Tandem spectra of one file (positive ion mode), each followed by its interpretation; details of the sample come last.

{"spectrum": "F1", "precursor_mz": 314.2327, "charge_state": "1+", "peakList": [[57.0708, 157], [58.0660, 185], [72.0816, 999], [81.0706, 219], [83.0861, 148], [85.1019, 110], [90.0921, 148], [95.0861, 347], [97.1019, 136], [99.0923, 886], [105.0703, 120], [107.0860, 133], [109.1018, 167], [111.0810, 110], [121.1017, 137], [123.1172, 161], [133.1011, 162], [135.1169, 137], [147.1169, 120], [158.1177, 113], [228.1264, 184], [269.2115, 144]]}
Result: Best ion formula, uncertain: C17H32NO4+. Elutes at 3.6 min.
Fragment ions: 57.0708: C4H9+; 58.0660: C3H8N+; 72.0816: C4H10N+; 81.0706: C6H9+; 83.0861: C6H11+; 85.1019: C6H13+; 90.0921: C4H12NO+; 95.0861: C7H11+; 97.1019: C7H13+; 105.0703: C8H9+; 107.0860: C8H11+; 109.1018: C8H13+; 111.0810: C7H11O+; 121.1017: C9H13+; 123.1172: C9H15+; 133.1011: C10H13+; 135.1169: C10H15+; 147.1169: C11H15+; 158.1177: C8H16NO2+; 269.2115: C16H29O3+ loss of CH3NO

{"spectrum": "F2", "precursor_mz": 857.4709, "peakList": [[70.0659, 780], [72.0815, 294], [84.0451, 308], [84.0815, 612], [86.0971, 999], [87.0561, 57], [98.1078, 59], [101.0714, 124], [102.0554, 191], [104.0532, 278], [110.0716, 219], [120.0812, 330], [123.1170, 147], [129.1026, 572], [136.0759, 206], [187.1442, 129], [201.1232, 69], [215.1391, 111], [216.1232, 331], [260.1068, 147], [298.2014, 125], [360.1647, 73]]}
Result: Small ions: 129.1026 C6H13N2O+, 123.1170 C9H15+, 120.0812 C8H10N+, 110.0716 C5H8N3+, 102.0554 C4H8NO2+, 101.0714 C4H9N2O+, 87.0561 C3H7N2O+, 86.0971 C5H12N+, 84.0815 C5H10N+, 84.0451 C4H6NO+, 72.0815 C4H10N+, 70.0659 C4H8N+. Commonly read as 120.0812 (phenylalanine immonium), 110.0716 (histidine immonium), 86.0971 (leucine or isoleucine immonium), though other structures fit. Elutes at 3.0 min.

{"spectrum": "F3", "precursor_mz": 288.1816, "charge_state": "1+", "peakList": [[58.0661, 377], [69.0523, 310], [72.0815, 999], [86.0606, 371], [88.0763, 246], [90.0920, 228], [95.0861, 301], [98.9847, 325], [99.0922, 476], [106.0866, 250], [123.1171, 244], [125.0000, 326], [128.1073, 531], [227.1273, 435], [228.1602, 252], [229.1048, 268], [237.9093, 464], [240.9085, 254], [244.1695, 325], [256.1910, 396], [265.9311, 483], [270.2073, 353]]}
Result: Precursor loses C2H4O2 to 228.1602. Small ions: 123.1171 C9H15+, 106.0866 C4H12NO2+, 99.0922 C5H11N2+, 95.0861 C7H11+, 90.0920 C4H12NO+, 88.0763 C4H10NO+, 86.0606 C4H8NO+, 72.0815 C4H10N+, 58.0661 C3H8N+. Elutes at 3.0 min.

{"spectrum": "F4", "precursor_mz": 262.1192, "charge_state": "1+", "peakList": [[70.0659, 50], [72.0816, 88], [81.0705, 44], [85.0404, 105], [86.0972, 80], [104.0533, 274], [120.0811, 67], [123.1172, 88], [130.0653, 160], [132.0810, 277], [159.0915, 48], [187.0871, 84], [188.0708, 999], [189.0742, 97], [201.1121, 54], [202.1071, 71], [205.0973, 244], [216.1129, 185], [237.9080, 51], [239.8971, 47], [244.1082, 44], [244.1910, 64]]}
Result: [M+H]+ of C13H15N3O3; probably Glycyl-tryptophan, NCC(=O)NC(Cc1c[nH]c2ccccc12)C(=O)O or a near isomer. Elutes at 2.7 min.
Ranked candidates for C13H15N3O3 [M+H]+: Glycyl-tryptophan, NCC(=O)NC(Cc1c[nH]c2ccccc12)C(=O)O 0.70; something else 0.30
Fragment ions: 70.0659: C4H8N+; 72.0816: C4H10N+; 81.0705: C6H9+; 85.0404: C3H5N2O+; 86.0972: C5H12N+; 120.0811: C8H10N+; 130.0653: C9H8N+; 132.0810: C9H10N+; 159.0915: C10H11N2+; 187.0871: C11H11N2O+ loss of C2H5NO2; 188.0708: C11H10NO2+ loss of C2H6N2O; 205.0973: C11H13N2O2+ loss of C2H3NO; 244.1082: C13H14N3O2+ loss of H2O

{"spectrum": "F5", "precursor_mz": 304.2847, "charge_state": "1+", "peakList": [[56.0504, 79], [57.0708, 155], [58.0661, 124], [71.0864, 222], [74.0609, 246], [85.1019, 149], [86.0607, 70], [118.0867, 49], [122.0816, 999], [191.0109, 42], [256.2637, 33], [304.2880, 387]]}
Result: Likely formula C17H37NO3 ([M+H]+, ion C17H38NO3+). Elutes at 3.8 min.
Ranked candidates for C17H37NO3 [M+H]+: N,N-bis(2-hydroxyethyl)tridecan-1-amine oxide, CCCCCCCCCCCCC[N+]([O-])(CCO)CCO 0.51; CCCCCCCCCCCC(C)[N+]([O-])(CCO)CCO (in silico) 0.03; something else 0.46
Fragment ions: 56.0504: C3H6N+; 57.0708: C4H9+; 58.0661: C3H8N+; 71.0864: C5H11+; 74.0609: C3H8NO+; 85.1019: C6H13+; 86.0607: C4H8NO+; 118.0867: C5H12NO2+; 122.0816: C4H12NO3+; 304.2880: C17H38NO3+ precursor

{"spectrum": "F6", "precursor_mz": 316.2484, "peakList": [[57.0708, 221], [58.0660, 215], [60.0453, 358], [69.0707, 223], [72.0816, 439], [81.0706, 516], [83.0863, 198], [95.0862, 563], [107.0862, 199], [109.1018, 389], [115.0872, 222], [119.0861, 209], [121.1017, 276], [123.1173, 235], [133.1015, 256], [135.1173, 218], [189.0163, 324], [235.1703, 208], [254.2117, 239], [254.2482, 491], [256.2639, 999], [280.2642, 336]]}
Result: Best ion formula, uncertain: C17H34NO4+. Elutes at 3.8 min.
Fragment ions: 57.0708: C4H9+; 58.0660: C3H8N+; 60.0453: C2H6NO+; 69.0707: C5H9+; 72.0816: C4H10N+; 81.0706: C6H9+; 83.0863: C6H11+; 95.0862: C7H11+; 107.0862: C8H11+; 109.1018: C8H13+; 119.0861: C9H11+; 121.1017: C9H13+; 123.1173: C9H15+; 133.1015: C10H13+; 135.1173: C10H15+; 235.1703: C15H23O2+ loss of C2H11NO2; 254.2117: C15H28NO2+ loss of C2H6O2; 254.2482: C16H32NO+ loss of CH2O3

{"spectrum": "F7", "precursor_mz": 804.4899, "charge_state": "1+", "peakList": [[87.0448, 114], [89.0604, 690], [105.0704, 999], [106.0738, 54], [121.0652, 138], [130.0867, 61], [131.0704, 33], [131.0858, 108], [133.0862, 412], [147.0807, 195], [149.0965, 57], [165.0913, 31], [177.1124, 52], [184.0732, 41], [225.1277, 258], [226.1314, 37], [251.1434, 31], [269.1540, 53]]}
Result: Likely formula C44H66O12 ([M+NH4]+, ion C44H70NO12+). Elutes at 4.5 min.
Fragment ions: 87.0448: C4H7O2+; 105.0704: C8H9+; 121.0652: C8H9O+; 131.0858: C10H11+; 147.0807: C10H11O+; 149.0965: C10H13O+; 225.1277: C16H17O+; 269.1540: C18H21O2+

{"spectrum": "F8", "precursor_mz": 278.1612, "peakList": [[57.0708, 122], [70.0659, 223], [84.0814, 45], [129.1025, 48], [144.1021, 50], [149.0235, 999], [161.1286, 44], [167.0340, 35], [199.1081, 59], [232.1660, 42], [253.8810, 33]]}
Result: Small ions: 70.0659 C4H8N+, 57.0708 C4H9+. Commonly read as 70.0659 (proline immonium), though other structures fit. Elutes at 2.3 min.

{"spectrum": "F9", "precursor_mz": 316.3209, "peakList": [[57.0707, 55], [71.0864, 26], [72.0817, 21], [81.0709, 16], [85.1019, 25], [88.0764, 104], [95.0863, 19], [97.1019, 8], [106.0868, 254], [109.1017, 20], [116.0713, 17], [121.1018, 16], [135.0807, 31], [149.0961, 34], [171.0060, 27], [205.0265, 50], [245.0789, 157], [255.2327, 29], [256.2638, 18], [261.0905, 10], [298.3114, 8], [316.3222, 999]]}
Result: Likely formula C19H41NO2 ([M+H]+, ion C19H42NO2+). Elutes at 4.1 min.
Ranked candidates: 2-[2-hydroxyethyl(pentadecyl)amino]ethanol, CCCCCCCCCCCCCCCN(CCO)CCO as [M+H]+ 0.32; FA 19:0, CCCCCCCCCCCCCCCCCCC(=O)O as [M+NH4]+ 0.20; Methyl stearate, CCCCCCCCCCCCCCCCCC(=O)OC as [M+NH4]+ 0.07; something else 0.41
Fragment ions: 57.0707: C4H9+; 71.0864: C5H11+; 72.0817: C4H10N+; 81.0709: C6H9+; 85.1019: C6H13+; 88.0764: C4H10NO+; 95.0863: C7H11+; 106.0868: C4H12NO2+; 109.1017: C8H13+; 121.1018: C9H13+; 256.2638: C16H34NO+ loss of C3H8O; 316.3222: C19H42NO2+ precursor

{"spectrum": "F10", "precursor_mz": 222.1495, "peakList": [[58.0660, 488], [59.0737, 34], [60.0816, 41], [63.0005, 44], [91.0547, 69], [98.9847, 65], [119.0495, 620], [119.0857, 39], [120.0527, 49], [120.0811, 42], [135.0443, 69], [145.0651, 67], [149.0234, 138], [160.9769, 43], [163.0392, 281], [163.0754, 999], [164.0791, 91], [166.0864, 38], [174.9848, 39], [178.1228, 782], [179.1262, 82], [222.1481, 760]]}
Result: Precursor loses C3H9N to 163.0754. Ranked ion formulas (unconfirmed): C13H20NO2+, score 0.90. If C13H20NO2+: assigned ions: 178.1228 C11H16NO+, 163.0754 C10H11O2+, 145.0651 C10H9O+, 135.0443 C8H7O2+, 120.0811 C8H10N+, 119.0495 C8H7O+, 91.0547 C7H7+, 60.0816 C3H10N+, 58.0660 C3H8N+. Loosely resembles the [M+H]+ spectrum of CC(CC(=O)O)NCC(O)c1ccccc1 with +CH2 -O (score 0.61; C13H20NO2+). Elutes at 2.6 min.

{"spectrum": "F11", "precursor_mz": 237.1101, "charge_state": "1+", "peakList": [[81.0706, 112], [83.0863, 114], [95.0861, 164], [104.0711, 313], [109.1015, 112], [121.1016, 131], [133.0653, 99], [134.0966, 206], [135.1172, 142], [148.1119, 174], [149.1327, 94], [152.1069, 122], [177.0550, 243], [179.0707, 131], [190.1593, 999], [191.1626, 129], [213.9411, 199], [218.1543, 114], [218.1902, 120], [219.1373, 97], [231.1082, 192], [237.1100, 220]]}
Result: Best ion formula, uncertain: C11H18NaO4+. The call may need more than this one scan. Elutes at 3.3 min.

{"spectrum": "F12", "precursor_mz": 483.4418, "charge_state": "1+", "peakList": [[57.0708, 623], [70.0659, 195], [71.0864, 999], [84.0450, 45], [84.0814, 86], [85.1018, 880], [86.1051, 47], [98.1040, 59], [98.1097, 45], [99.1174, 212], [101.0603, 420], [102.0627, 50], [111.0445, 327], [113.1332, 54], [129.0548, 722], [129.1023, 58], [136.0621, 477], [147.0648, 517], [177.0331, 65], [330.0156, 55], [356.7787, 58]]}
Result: Small ions: 113.1332 C8H17+, 111.0445 C6H7O2+, 101.0603 C5H9O2+, 99.1174 C7H15+, 85.1018 C6H13+, 84.0814 C5H10N+, 71.0864 C5H11+, 70.0659 C4H8N+, 57.0708 C4H9+. Commonly read as 70.0659 (proline immonium), though other structures fit. Elutes at 2.3 min.

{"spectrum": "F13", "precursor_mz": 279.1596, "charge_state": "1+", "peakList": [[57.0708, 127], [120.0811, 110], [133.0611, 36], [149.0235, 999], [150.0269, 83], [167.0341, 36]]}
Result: Ranked ion formulas (unconfirmed): C16H23O4+, score 0.65. Top candidate: [M+H]+ of C16H22O4. If C16H23O4+: fragment formulas: 149.0235 C8H5O3+, 57.0708 C4H9+. Elutes at 1.7 min.

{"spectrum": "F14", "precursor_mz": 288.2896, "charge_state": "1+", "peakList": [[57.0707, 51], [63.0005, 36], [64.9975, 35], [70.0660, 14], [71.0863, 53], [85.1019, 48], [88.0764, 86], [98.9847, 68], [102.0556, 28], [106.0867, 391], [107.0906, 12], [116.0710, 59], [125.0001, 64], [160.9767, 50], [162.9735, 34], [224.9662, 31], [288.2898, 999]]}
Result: Likely formula C17H37NO2 ([M+H]+, ion C17H38NO2+). Elutes at 3.7 min.
Ranked candidates for C17H34O2 [M+NH4]+: Methyl hexadecanoate, CCCCCCCCCCCCCCCC(=O)OC 0.13; FA 17:0, CCCCCCCCCCCCCCCCC(=O)O 0.05; something else 0.82
Fragment ions: 57.0707: C4H9+; 71.0863: C5H11+; 85.1019: C6H13+; 88.0764: C4H10NO+; 106.0867: C4H12NO2+; 288.2898: C17H38NO2+ precursor

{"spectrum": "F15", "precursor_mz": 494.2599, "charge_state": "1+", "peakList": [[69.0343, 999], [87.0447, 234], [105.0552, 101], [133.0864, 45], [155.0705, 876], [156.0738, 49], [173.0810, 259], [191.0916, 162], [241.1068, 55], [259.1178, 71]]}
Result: Likely formula C22H36O11 ([M+NH4]+, ion C22H40NO11+). Likely class: Carboxylic acids and derivatives. Elutes at 3.5 min.
Ranked candidates for C22H36O11 [M+NH4]+: CCOC(=O)CC(C)OC(=O)CC(C)OC(=O)CC(C)OC(=O)CC(C)OC(=O)CC(C)O (in silico) 0.19; something else 0.81
Fragment ions: 69.0343: C4H5O+; 87.0447: C4H7O2+; 105.0552: C4H9O3+; 133.0864: C6H13O3+; 155.0705: C8H11O3+; 173.0810: C8H13O4+; 191.0916: C8H15O5+; 259.1178: C12H19O6+

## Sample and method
Sample origin: Mus musculus
Instrument: Q Exactive Plus
Strain: Neuro-2a
Material: cells
Treatment: acetamiprid
Project: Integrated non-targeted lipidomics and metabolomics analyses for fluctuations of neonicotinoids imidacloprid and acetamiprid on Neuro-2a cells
